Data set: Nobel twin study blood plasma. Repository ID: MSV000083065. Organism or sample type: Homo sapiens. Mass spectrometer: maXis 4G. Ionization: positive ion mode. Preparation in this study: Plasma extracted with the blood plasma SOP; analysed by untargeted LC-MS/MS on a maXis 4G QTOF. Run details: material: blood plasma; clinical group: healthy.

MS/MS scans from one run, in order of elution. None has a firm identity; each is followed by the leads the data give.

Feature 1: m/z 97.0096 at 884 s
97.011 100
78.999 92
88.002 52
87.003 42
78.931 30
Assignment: Losses from the precursor: H2O to 78.999. [M+H]+ of C2H2F2O2, probably Difluoroacetic acid, O=C(O)C(F)F.

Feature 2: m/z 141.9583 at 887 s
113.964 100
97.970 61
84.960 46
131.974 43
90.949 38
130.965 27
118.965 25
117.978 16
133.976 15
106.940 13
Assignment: Likely inorganic or metal-containing ion. Confidence 0.80.

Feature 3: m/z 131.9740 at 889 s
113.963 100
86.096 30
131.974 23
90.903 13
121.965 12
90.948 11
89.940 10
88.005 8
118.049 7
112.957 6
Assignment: Likely inorganic or metal-containing ion. Confidence 0.80.
